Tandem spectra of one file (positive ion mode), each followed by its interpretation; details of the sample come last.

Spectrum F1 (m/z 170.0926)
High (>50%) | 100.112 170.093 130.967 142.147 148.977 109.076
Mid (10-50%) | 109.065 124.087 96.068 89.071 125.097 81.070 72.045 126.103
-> Ion C7H12N3O2+, likely [M+H]+ of C7H11N3O2; structure open. RT = 1.8 min

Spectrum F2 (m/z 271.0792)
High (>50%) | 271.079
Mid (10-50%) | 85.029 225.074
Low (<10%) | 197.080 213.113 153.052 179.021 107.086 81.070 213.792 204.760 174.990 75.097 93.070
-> Ion formula probably C10H16NaO7+. RT = 2.6 min.
Fragment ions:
  m/z 271.079 precursor
  m/z 225.074 C9H14NaO5+ (loss of CH2O2)
  m/z 197.080 C8H14NaO4+ (loss of C2H2O3)
  m/z 153.052 C6H10NaO3+
  m/z 107.086 C8H11+
  m/z 93.070 C7H9+
  m/z 85.029 C4H5O2+
  m/z 81.070 C6H9+

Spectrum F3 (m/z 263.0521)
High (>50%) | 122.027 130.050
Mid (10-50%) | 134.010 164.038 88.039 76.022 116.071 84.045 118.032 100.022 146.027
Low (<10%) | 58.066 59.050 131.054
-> Likely N-Acetyl-S-(N-allylthiocarbamoyl)-cysteine, C=CCNC(=S)SCC(NC(C)=O)C(=O)O (C9H14N2O3S2, [M+H]+). RT = 2.7 min.
Candidates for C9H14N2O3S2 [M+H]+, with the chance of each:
  0.72 N-Acetyl-S-(N-allylthiocarbamoyl)-cysteine, C=CCNC(=S)SCC(NC(C)=O)C(=O)O
  0.28 other
Fragment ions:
  m/z 164.038 C5H10NO3S+ (piece *SCC(NC(C)=O)C(=O)O)
  m/z 146.027 C5H8NO2S+
  m/z 134.010 C4H8NS2+ (piece *SC(=S)NCC=C)
  m/z 130.050 C5H8NO3+ (piece *CC(NC(C)=O)C(=O)O)
  m/z 122.027 C3H8NO2S+
  m/z 118.032 C4H8NOS+
  m/z 116.071 C5H10NO2+
  m/z 100.022 C4H6NS+ (piece *C(=S)NCC=C)
  m/z 88.039 C3H6NO2+
  m/z 84.045 C4H6NO+
  m/z 76.022 C2H6NS+
  m/z 59.050 C3H7O+
  m/z 58.066 C3H8N+

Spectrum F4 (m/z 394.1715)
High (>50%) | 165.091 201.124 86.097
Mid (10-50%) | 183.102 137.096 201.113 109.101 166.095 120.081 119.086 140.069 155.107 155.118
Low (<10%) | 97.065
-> Ion formula probably C16H28NO10+. RT = 2.8 min.
Fragment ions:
  m/z 201.113 C10H17O4+
  m/z 183.102 C10H15O3+
  m/z 165.091 C10H13O2+
  m/z 155.107 C9H15O2+
  m/z 137.096 C9H13O+
  m/z 119.086 C9H11+
  m/z 109.101 C8H13+
  m/z 97.065 C6H9O+

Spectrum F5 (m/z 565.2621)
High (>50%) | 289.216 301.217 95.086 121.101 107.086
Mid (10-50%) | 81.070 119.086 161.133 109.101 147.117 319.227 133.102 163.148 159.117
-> Ion C27H42NaO11+, likely [M+Na]+ of C27H42O11; structure open. This ion alone may not settle the call. RT = 3.3 min.
Fragment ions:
  m/z 319.227 C20H31O3+
  m/z 301.217 C20H29O2+
  m/z 289.216 C19H29O2+
  m/z 163.148 C12H19+
  m/z 161.133 C12H17+
  m/z 159.117 C12H15+
  m/z 147.117 C11H15+
  m/z 133.102 C10H13+
  m/z 121.101 C9H13+
  m/z 119.086 C9H11+
  m/z 109.101 C8H13+
  m/z 107.086 C8H11+
  m/z 95.086 C7H11+
  m/z 81.070 C6H9+

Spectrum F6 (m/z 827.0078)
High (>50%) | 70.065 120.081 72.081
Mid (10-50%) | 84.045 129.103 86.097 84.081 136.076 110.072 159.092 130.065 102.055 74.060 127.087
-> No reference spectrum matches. No formula scored well. Fragments with one fitting formula: 159.092 C10H11N2+, 136.076 C8H10NO+, 130.065 C9H8N+, 129.103 C6H13N2O+, 127.087 C6H11N2O+, 120.081 C8H10N+, 110.072 C5H8N3+, 102.055 C4H8NO2+, 86.097 C5H12N+, 84.081 C5H10N+, 84.045 C4H6NO+, 74.060 C3H8NO+, 72.081 C4H10N+, 70.065 C4H8N+. RT = 3.7 min

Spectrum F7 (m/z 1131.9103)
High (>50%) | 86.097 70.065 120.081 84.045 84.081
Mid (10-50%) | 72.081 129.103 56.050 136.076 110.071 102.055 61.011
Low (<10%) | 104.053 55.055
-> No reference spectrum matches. No formula scored well. Fragments with one fitting formula: 136.076 C8H10NO+, 129.103 C6H13N2O+, 120.081 C8H10N+, 110.071 C5H8N3+, 102.055 C4H8NO2+, 86.097 C5H12N+, 84.081 C5H10N+, 84.045 C4H6NO+, 72.081 C4H10N+, 70.065 C4H8N+, 56.050 C3H6N+, 55.055 C4H7+. RT = 3.7 min

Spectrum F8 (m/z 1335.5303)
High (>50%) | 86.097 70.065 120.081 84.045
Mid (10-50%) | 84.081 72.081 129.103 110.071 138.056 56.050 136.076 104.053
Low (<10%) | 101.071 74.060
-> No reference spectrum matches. No formula scored well. Fragments with one fitting formula: 138.056 C7H8NO2+, 136.076 C8H10NO+, 129.103 C6H13N2O+, 120.081 C8H10N+, 110.071 C5H8N3+, 101.071 C4H9N2O+, 86.097 C5H12N+, 84.081 C5H10N+, 84.045 C4H6NO+, 74.060 C3H8NO+, 72.081 C4H10N+, 70.065 C4H8N+, 56.050 C3H6N+. RT = 4.1 min

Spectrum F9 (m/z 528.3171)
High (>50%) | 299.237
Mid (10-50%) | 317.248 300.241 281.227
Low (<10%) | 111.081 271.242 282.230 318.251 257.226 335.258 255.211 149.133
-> [M+NH4]+ of C27H42O9; a weak lead is 17alpha-hydroxypregnanolone glucuronide, CC(=O)C1(O)CCC2C3CCC4CC(OC5OC(C(=O)O)C(O)C(O)C5O)CCC4(C)C3CCC21C or something close to it. Likely class: Steroids and steroid derivatives. RT = 4.1 min.
Candidates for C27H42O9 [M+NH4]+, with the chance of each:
  0.41 17alpha-hydroxypregnanolone glucuronide, CC(=O)C1(O)CCC2C3CCC4CC(OC5OC(C(=O)O)C(O)C(O)C5O)CCC4(C)C3CCC21C
  0.03 CC12CCC(OC3OC(C(=O)O)C(O)C(O)C3O)CC1CCC1C2CCC2(C)C(C(=O)CO)CCC12
  0.03 CC12CCC(O)CC1CCC1C2CCC2(C)C(C(=O)COC3OC(C(=O)O)C(O)C(O)C3O)CCC12
  0.53 other
Fragment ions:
  m/z 335.258 C21H35O3+
  m/z 317.248 C21H33O2+
  m/z 299.237 C21H31O+
  m/z 281.227 C21H29+
  m/z 271.242 C20H31+
  m/z 257.226 C19H29+
  m/z 255.211 C19H27+
  m/z 149.133 C11H17+
  m/z 111.081 C7H11O+

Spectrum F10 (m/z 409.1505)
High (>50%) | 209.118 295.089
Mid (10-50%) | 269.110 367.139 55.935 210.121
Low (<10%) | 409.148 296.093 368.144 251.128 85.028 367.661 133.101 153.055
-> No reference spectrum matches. No formula scored well. Fragments with one fitting formula: 153.055 C8H9O3+, 133.101 C10H13+, 85.028 C4H5O2+. RT = 4.1 min

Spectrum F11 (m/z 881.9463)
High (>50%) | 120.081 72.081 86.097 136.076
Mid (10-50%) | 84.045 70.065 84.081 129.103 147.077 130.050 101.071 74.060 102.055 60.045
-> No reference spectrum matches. No formula scored well. Fragments with one fitting formula: 147.077 C5H11N2O3+, 136.076 C8H10NO+, 130.050 C5H8NO3+, 129.103 C6H13N2O+, 120.081 C8H10N+, 102.055 C4H8NO2+, 101.071 C4H9N2O+, 86.097 C5H12N+, 84.081 C5H10N+, 84.045 C4H6NO+, 74.060 C3H8NO+, 72.081 C4H10N+, 70.065 C4H8N+, 60.045 C2H6NO+. RT = 4.3 min

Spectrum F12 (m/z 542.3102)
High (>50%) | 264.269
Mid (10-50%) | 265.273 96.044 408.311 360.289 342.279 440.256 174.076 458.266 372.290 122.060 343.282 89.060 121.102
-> Ion formula probably C24H49NO10P+. RT = 4.6 min.
Fragment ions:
  m/z 458.266 C23H41NO6P+ (loss of CH8O4)
  m/z 440.256 C23H39NO5P+
  m/z 360.289 C23H38NO2+
  m/z 342.279 C23H36NO+
  m/z 264.269 C18H34N+
  m/z 174.076 C7H12NO4+
  m/z 122.060 C7H8NO+
  m/z 121.102 C9H13+
  m/z 96.044 C5H6NO+
  m/z 89.060 C4H9O2+

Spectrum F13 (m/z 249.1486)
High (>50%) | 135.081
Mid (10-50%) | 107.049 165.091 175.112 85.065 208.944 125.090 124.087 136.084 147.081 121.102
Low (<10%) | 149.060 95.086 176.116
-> Ion C15H21O3+, likely [M+H]+ of C15H20O3; structure open. RT = 4.8 min.
Fragment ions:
  m/z 175.112 C12H15O+ (loss of C3H6O2)
  m/z 165.091 C10H13O2+ (loss of C5H8O)
  m/z 149.060 C9H9O2+
  m/z 147.081 C10H11O+
  m/z 135.081 C9H11O+
  m/z 121.102 C9H13+
  m/z 107.049 C7H7O+
  m/z 95.086 C7H11+
  m/z 85.065 C5H9O+

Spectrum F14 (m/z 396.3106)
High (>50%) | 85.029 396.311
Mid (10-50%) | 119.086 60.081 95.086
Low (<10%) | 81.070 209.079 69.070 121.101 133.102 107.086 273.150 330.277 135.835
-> Ion formula probably C23H42NO4+. RT = 5.0 min.
Fragment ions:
  m/z 396.311 precursor
  m/z 133.102 C10H13+
  m/z 121.101 C9H13+
  m/z 119.086 C9H11+
  m/z 107.086 C8H11+
  m/z 95.086 C7H11+
  m/z 85.029 C4H5O2+
  m/z 81.070 C6H9+
  m/z 69.070 C5H9+
  m/z 60.081 C3H10N+

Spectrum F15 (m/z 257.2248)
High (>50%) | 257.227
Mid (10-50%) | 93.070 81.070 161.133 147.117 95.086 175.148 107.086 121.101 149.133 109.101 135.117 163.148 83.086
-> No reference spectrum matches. No formula scored well. Fragments with one fitting formula: 163.148 C12H19+, 161.133 C12H17+, 149.133 C11H17+, 147.117 C11H15+, 135.117 C10H15+, 121.101 C9H13+, 109.101 C8H13+, 107.086 C8H11+, 95.086 C7H11+, 93.070 C7H9+, 83.086 C6H11+, 81.070 C6H9+. RT = 5.1 min

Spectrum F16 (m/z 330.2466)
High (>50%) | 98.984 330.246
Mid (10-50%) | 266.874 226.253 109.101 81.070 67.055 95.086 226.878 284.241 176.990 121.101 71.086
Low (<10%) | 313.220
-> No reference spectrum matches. No formula scored well. Losses from the precursor: CH2O2 to 284.241. Fragments with one fitting formula: 121.101 C9H13+, 109.101 C8H13+, 95.086 C7H11+, 81.070 C6H9+, 71.086 C5H11+, 67.055 C5H7+. RT = 5.6 min

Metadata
Organism: Homo sapiens
Instrument: Q Exactive
Study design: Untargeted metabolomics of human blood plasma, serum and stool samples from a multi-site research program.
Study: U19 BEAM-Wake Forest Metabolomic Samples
Keywords: Serum, Plasma, Fecal
